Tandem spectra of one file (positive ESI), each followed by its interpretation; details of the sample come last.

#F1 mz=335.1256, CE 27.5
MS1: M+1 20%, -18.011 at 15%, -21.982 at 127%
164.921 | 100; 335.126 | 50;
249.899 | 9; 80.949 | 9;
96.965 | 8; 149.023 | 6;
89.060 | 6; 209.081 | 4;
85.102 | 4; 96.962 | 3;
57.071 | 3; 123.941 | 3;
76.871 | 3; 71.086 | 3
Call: Ion formula C19H20NaO4+; adduct and structure open. Another ion of the same compound would help confirm this. Some main peaks are unassigned, so the spectrum may be mixed. RT 7.3 min.

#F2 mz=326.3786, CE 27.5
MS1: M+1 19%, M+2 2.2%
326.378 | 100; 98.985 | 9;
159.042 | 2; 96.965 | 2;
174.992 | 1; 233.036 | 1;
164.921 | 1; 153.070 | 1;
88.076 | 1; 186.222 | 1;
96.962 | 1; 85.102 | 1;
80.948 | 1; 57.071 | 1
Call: Ion formula probably C22H48N+. RT 7.4 min.

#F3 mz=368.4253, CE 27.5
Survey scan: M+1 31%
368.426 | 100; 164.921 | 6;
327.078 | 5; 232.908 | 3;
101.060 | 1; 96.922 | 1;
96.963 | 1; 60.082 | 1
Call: Ion formula probably C25H54N+. RT 7.2 min.

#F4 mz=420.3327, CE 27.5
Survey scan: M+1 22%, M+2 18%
135.117 | 100; 89.060 | 86;
195.123 | 71 "C8H19O5+"; 71.086 | 48 "C5H11+";
151.097 | 46 "C6H15O4+"; 80.949 | 45;
90.977 | 33; 191.179 | 31 "C14H23+";
133.086 | 30; 121.102 | 30;
57.071 | 30 "C4H9+"; 164.921 | 27;
95.086 | 24 "C7H11+"; 158.964 | 24
Call: Ion formula probably C22H46NO6+. Confidence 0.62. RT 7.3 min.

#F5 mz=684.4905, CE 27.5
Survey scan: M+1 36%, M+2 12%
135.117 | 100; 133.086 | 73 "C6H13O3+";
89.060 | 60 "C4H9O2+"; 121.102 | 22;
107.086 | 20 "C8H11+"; 191.180 | 19 "C14H23+";
177.112 | 16 "C8H17O4+"; 83.086 | 15 "C6H11+";
109.102 | 12 "C8H13+"; 149.133 | 12 "C11H17+";
149.117 | 11 "C7H17O3+"; 95.086 | 9 "C7H11+";
69.071 | 9 "C5H9+"; 239.149 | 8 "C10H23O6+"
Call: Likely formula C34H66O12 ([M+NH4]+, ion C34H70NO12+). Confidence 0.70. RT 7.4 min.
Chance of each structure for C34H66O12 [M+NH4]+: 35% CC(C)CC(C)(C#CC(C)(CC(C)C)OCCOCCOCCOCCOCCO)OCCOCCOCCOCCOCCO; 65% something else

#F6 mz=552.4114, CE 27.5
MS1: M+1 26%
135.117 | 100; 89.060 | 64 "C4H9O2+";
133.086 | 57 "C6H13O3+"; 191.180 | 25 "C14H23+";
121.102 | 23; 107.086 | 21 "C8H11+";
83.086 | 19 "C6H11+"; 239.149 | 16 "C10H23O6+";
195.123 | 14 "C8H19O5+"; 355.070 | 14;
95.086 | 13 "C7H11+"; 109.102 | 12 "C8H13+";
177.112 | 12 "C8H17O4+"; 149.133 | 12 "C11H17+"
Call: Ion formula probably C28H58NO9+. Confidence 0.64. RT 7.3 min.

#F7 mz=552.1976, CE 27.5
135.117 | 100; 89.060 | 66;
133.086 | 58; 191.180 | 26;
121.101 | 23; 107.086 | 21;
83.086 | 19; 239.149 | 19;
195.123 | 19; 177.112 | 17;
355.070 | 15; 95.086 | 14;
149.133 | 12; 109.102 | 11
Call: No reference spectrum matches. Tentative formulas, best first: C28H30N3O9+ (score 0.11, explains 93%). By mass alone: 149.133 C11H17+, 133.086 C6H13O3+, 109.102 C8H13+, 107.086 C8H11+, 95.086 C7H11+, 89.060 C4H9O2+, 83.086 C6H11+. Commonly read as 133.086 (polyethylene glycol unit), 89.060 (polyethylene glycol unit), though other structures fit. The spectrum may be mixed. RT 7.3 min.

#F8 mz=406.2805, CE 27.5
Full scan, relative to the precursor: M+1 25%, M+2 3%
185.081 | 100 "C9H13O4+"; 129.018 | 53 "C5H5O4+";
212.118 | 19; 96.966 | 16;
96.962 | 14; 245.139 | 12 "C12H21O5+";
80.948 | 11; 164.921 | 11;
107.967 | 10; 259.154 | 7 "C13H23O5+";
222.879 | 6; 157.014 | 6 "C6H5O5+";
100.867 | 6; 135.003 | 5
Call: Likely formula C20H36O7 ([M+NH4]+, ion C20H40NO7+). This scan alone may not settle the call. Confidence 0.89. RT 7.3 min.
Chance of each structure for C20H36O7 [M+NH4]+: 16% CCCCCCOC(=O)C(O)(CC(=O)OCCCC)CC(=O)OCCCC; 9% CCCCCCOC(=O)CC(O)(CC(=O)OCCCC)C(=O)OCCCC (in silico); 75% something else

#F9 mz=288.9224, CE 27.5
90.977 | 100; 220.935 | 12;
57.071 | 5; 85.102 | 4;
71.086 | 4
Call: Likely inorganic or metal-containing ion. Confidence 0.80. RT 7.4 min.

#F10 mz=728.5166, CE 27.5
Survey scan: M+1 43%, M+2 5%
135.117 | 100; 133.086 | 72 "C6H13O3+";
89.060 | 68 "C4H9O2+"; 121.102 | 22;
107.086 | 21 "C8H11+"; 177.112 | 18 "C8H17O4+";
191.180 | 16 "C14H23+"; 83.086 | 16 "C6H11+";
149.133 | 11 "C11H17+"; 149.117 | 9 "C7H17O3+";
57.071 | 9 "C4H9+"; 109.102 | 8 "C8H13+";
69.071 | 8 "C5H9+"; 283.175 | 8
Call: Ion formula probably C36H74NO13+. The call may need more than this one scan. Confidence 0.81. RT 7.3 min.
Chance of each structure for C36H70O13 [M+NH4]+: 12% CCCCCCCCCC(=O)OCCOCCOCCOCCOCCOCCOCCOCCOCCOCCOC(=O)CCCCC; 8% CCCCC(CC)C(=O)OCCOCCOCCOCCOCCOCCOCCOCCOCCOCCOC(=O)C(CC)CCCC; 4% CCCCCCCC(=O)OCCOCCOCCOCCOCCOCCOCCOCCOCCOCCOC(=O)C(CC)CCCC; 76% something else

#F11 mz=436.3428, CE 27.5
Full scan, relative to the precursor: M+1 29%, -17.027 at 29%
149.024 | 100 "C8H5O3+"; 167.034 | 29 "C8H7O4+";
71.086 | 27 "C5H11+"; 232.908 | 26;
164.921 | 20; 209.081 | 20 "C11H13O4+";
57.071 | 18 "C4H9+"; 65.951 | 14;
191.071 | 13 "C11H11O3+"; 89.060 | 7;
96.922 | 5; 96.963 | 5;
96.966 | 3; 133.086 | 3
Call: [M+NH4]+ of C26H42O4; a weak lead is Diisononyl phthalate, CC(C)CCCCCCOC(=O)c1ccccc1C(=O)OCCCCCCC(C)C or something close to it. Class: Benzene and substituted derivatives. Confidence 0.67. RT 7.2 min.
Chance of each structure for C26H42O4 [M+NH4]+: 27% Diisononyl phthalate, CC(C)CCCCCCOC(=O)c1ccccc1C(=O)OCCCCCCC(C)C; 3% 3-O-pentadecyl 1-O-propyl benzene-1,3-dicarboxylate, CCCCCCCCCCCCCCCOC(=O)c1cccc(C(=O)OCCC)c1; 3% Dinonyl phthalate, CCCCCCCCCOC(=O)c1ccccc1C(=O)OCCCCCCCCC; 3% Octyl decyl phthalate, CCCCCCCCCCOC(=O)c1ccccc1C(=O)OCCCCCCCC; 64% something else

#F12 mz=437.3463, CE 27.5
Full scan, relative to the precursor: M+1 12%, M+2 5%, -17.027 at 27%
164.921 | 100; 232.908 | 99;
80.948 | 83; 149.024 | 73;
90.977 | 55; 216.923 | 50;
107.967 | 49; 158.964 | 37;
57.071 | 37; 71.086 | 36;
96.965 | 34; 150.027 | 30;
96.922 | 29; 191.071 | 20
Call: Ion formula C26H46NO4+; adduct and structure open. What was isolated is the M+1 isotope of that ion. RT 7.2 min.

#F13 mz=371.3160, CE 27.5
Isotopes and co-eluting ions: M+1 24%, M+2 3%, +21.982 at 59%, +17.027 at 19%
147.065 | 100 "C6H11O4+"; 129.055 | 97 "C6H9O3+";
101.060 | 56 "C5H9O2+"; 268.264 | 51;
111.045 | 39 "C6H7O2+"; 71.086 | 38 "C5H11+";
91.058 | 32; 57.071 | 28 "C4H9+";
171.102 | 27 "C9H15O3+"; 285.010 | 17;
96.964 | 13; 133.105 | 11;
89.060 | 9; 73.048 | 8
Call: [M+H]+ of C22H42O4; best candidate, uncertain: Di(2-ethylhexyl) adipate, CCCCC(CC)COC(=O)CCCCC(=O)OCC(CC)CCCC. Confidence 0.68. RT 7.2 min.
Chance of each structure for C22H42O4 [M+H]+: 68% Di(2-ethylhexyl) adipate, CCCCC(CC)COC(=O)CCCCC(=O)OCC(CC)CCCC; 8% Dioctyl adipate, CCCCCCCCOC(=O)CCCCC(=O)OCCCCCCCC; 24% something else

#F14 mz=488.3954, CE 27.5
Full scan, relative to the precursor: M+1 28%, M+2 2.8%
327.253 | 100 "C19H35O4+"; 127.112 | 58 "C8H15O+";
57.071 | 45 "C4H9+"; 145.123 | 18 "C8H17O2+";
109.102 | 10 "C8H13+"; 80.949 | 5;
158.965 | 4; 90.977 | 4;
216.923 | 4; 67.055 | 3;
226.952 | 3; 205.180 | 3;
187.170 | 2; 89.060 | 2
Call: Ion formula probably C27H54NO6+. RT 7.2 min.

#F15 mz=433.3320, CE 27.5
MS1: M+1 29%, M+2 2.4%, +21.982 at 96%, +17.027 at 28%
71.086 | 100 "C5H11+"; 85.102 | 80 "C6H13+";
149.024 | 78 "C8H5O3+"; 57.071 | 53 "C4H9+";
164.921 | 17; 209.081 | 16 "C11H13O4+";
222.880 | 11; 433.328 | 8 "C27H45O4+ (precursor)";
191.070 | 8 "C11H11O3+"; 89.060 | 8;
96.966 | 8; 167.034 | 5 "C8H7O4+";
306.850 | 4; 99.117 | 4
Call: Likely formula C27H44O4 ([M+H]+, ion C27H45O4+). Confidence 0.88. RT 7.2 min.
Chance of each structure for C27H44O4 [M+H]+: 14% CC(C)CCCCCCCOC(=O)c1ccccc1C(=O)OCCCCCCC(C)C; 9% 2-O-decyl 1-O-nonyl benzene-1,2-dicarboxylate, CCCCCCCCCCOC(=O)c1ccccc1C(=O)OCCCCCCCCC; 77% something else

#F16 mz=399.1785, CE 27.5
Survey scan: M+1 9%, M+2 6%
296.295 | 100; 57.071 | 72 "C4H9+";
199.073 | 48 "C8H16KO3+"; 83.086 | 41 "C6H11+";
101.096 | 33 "C6H13O+"; 80.948 | 31;
129.055 | 28 "C6H9O3+"; 164.921 | 25;
96.963 | 23; 90.977 | 21;
71.086 | 20 "C5H11+"; 96.966 | 19;
137.133 | 17 "C10H17+"; 399.177 | 16 "C18H32KO7+ (precursor)"
Call: Ion formula C18H32KO7+; adduct and structure open. Class: Carboxylic acids and derivatives. Another ion of the same compound would help confirm this. Confidence 0.97. RT 7.3 min.

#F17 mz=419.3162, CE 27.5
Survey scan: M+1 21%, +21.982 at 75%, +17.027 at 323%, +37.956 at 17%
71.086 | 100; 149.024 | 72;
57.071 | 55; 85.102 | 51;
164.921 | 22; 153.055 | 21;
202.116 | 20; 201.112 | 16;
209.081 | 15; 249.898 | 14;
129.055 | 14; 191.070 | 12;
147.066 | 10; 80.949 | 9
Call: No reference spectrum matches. No confident formula. By mass alone: 153.055 C8H9O3+, 129.055 C6H9O3+, 85.102 C6H13+, 71.086 C5H11+. RT 7.3 min.

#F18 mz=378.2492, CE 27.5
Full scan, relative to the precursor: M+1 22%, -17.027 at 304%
185.081 | 100 "C9H13O4+"; 129.019 | 81 "C5H5O4+";
245.139 | 18 "C12H21O5+ (*C(O)(CC(=O)OCCCC)C(=O)OCCCC)"; 96.966 | 10;
164.921 | 9; 96.962 | 7;
259.154 | 7 "C13H23O5+"; 157.013 | 6 "C6H5O5+";
224.876 | 6; 89.060 | 5 "C4H9O2+";
151.097 | 5 "C6H15O4+"; 57.071 | 3;
189.076 | 2; 87.045 | 2
Call: Likely Tributyl citrate, CCCCOC(=O)CC(O)(CC(=O)OCCCC)C(=O)OCCCC (C18H32O7, [M+NH4]+). Class: Carboxylic acids and derivatives. Confidence 0.72. RT 7.4 min.
Chance of each structure for C18H32O7 [M+NH4]+: 72% Tributyl citrate, CCCCOC(=O)CC(O)(CC(=O)OCCCC)C(=O)OCCCC; 5% tris(2-methylpropyl) 2-hydroxypropane-1,2,3-tricarboxylate, CC(C)COC(=O)CC(O)(CC(=O)OCC(C)C)C(=O)OCC(C)C; 3% dibutyl 2-(1-butylperoxyethenyl)-2-hydroxybutanedioate, C=C(OOCCCC)C(O)(CC(=O)OCCCC)C(=O)OCCCC; 20% something else

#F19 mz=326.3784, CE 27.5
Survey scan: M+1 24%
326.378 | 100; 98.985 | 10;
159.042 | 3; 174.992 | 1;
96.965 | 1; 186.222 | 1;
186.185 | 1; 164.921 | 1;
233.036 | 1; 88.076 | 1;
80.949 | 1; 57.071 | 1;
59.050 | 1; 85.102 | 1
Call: Ion formula probably C22H48N+. RT 7.2 min.

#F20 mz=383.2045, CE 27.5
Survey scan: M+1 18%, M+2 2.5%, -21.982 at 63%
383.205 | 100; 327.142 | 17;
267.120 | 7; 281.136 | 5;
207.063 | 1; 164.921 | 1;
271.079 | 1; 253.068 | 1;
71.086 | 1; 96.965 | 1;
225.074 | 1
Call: Ion formula C18H32NaO7+; adduct and structure open. RT 7.3 min.

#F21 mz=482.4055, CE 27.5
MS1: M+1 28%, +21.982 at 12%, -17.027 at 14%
89.060 | 100; 133.086 | 90;
283.176 | 25 "C12H27O7+"; 177.112 | 19;
220.935 | 16; 71.086 | 15 "C5H11+";
149.118 | 14 "C7H17O3+"; 57.071 | 13 "C4H9+";
90.977 | 12; 288.922 | 9;
85.102 | 9 "C6H13+"; 107.071 | 8 "C4H11O3+";
80.949 | 8; 107.967 | 7
Call: Likely formula C25H52O7 ([M+NH4]+, ion C25H56NO7+). Confidence 0.85. RT 7.3 min.
Chance of each structure for C25H52O7 [M+NH4]+: 14% CCCCCCCCCCCCCOCCOCCOCCOCCOCCOCCO; 8% CCCCCCCCCCCC(C)OCCOCCOCCOCCOCCOCCO (in silico); 78% something else

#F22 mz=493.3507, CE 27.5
71.086 | 100 "C5H11+"; 85.102 | 100 "C6H13+";
57.071 | 84 "C4H9+"; 149.024 | 46 "C8H5O3+";
357.147 | 45; 327.253 | 40 "C19H35O4+";
493.352 | 26 "C27H50NaO6+ (precursor)"; 86.105 | 22;
127.112 | 22 "C8H15O+"; 349.235 | 18 "C19H34NaO4+";
72.090 | 18; 150.027 | 14;
220.935 | 11; 99.117 | 11 "C7H15+"
Call: Likely formula C27H50O6 ([M+Na]+, ion C27H50NaO6+). Confidence 0.95. The spectrum may be mixed. RT 7.3 min.

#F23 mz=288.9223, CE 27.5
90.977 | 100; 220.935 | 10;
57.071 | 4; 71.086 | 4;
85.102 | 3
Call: Likely inorganic or metal-containing ion. Confidence 0.80. RT 7.2 min.

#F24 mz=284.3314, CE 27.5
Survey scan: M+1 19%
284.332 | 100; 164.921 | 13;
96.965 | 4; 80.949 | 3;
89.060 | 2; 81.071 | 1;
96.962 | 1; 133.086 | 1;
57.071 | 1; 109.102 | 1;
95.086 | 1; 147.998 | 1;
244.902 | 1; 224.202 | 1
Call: Ion formula probably C19H42N+. The call may need more than this one scan. RT 7.2 min.

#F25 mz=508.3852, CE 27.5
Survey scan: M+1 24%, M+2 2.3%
135.117 | 100; 89.060 | 61 "C4H9O2+";
133.086 | 51 "C6H13O3+"; 191.180 | 25 "C14H23+";
195.123 | 23 "C8H19O5+"; 107.086 | 20 "C8H11+";
121.102 | 20; 239.149 | 19 "C10H23O6+";
95.086 | 18 "C7H11+"; 83.086 | 14 "C6H11+";
283.175 | 13; 109.102 | 12 "C8H13+";
151.097 | 11 "C6H15O4+"; 153.127 | 11 "C10H17O+"
Call: Likely formula C26H50O8 ([M+NH4]+, ion C26H54NO8+). Confidence 0.78. RT 7.3 min.

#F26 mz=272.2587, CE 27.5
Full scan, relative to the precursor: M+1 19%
272.259 | 100 "C16H34NO2+ (precursor)"; 104.071 | 18 "C4H10NO2+";
58.066 | 7 "C3H8N+"; 57.071 | 4 "C4H9+";
96.963 | 3; 85.102 | 2 "C6H13+";
71.086 | 2 "C5H11+"; 90.977 | 1;
212.165 | 1; 96.967 | 1;
90.055 | 1 "C3H8NO2+"; 102.055 | 1 "C4H8NO2+";
95.086 | 1; 81.071 | 1
Call: [M+H]+ of C16H33NO2; a weak lead is 2-(Dodecyldimethylammonio)acetate, CCCCCCCCCCCC[N+](C)(C)CC(=O)[O-] or something close to it. Confidence 0.69. RT 7.3 min.
Chance of each structure for C16H33NO2 [M+H]+: 69% 2-(Dodecyldimethylammonio)acetate, CCCCCCCCCCCC[N+](C)(C)CC(=O)[O-]; 31% something else

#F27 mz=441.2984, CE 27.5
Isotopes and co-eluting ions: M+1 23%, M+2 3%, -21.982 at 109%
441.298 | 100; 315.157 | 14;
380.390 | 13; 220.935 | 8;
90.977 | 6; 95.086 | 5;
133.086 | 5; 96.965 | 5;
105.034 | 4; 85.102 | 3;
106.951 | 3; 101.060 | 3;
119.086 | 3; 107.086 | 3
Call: Ion formula C26H42NaO4+; adduct and structure open. This scan alone may not settle the call. RT 7.2 min.

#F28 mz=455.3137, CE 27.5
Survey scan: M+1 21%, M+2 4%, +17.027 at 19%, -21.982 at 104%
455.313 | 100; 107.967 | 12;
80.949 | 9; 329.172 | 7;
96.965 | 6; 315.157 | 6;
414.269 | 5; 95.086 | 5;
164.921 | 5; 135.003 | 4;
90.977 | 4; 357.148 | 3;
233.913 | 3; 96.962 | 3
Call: Ion formula probably C27H44NaO4+. This scan alone may not settle the call. RT 7.2 min.

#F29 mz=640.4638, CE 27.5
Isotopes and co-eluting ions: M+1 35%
135.117 | 100; 89.060 | 69 "C4H9O2+";
133.086 | 65 "C6H13O3+"; 121.102 | 25;
191.180 | 24 "C14H23+"; 107.086 | 20 "C8H11+";
177.112 | 18 "C8H17O4+"; 83.086 | 17 "C6H11+";
149.133 | 13 "C11H17+"; 149.118 | 12 "C7H17O3+";
239.150 | 10 "C10H23O6+"; 95.086 | 10 "C7H11+";
109.102 | 9 "C8H13+"; 69.071 | 9 "C5H9+"
Call: Ion formula probably C32H66NO11+. The call may need more than this one scan. Confidence 0.79. RT 7.3 min.

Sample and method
Organism: Homo sapiens
Acquired on: Thermo Q Exactive Orbitrap
Material: adipose tissue
Extract: hexane phase (neutral lipids)
Clinical group: healthy
This injection: extraction phase: HEX; chromatography: Reversed phase; Thermo Accucore C18 (150 x 2.1mm,2.6um); sample source: Gluteal WAT
Dataset: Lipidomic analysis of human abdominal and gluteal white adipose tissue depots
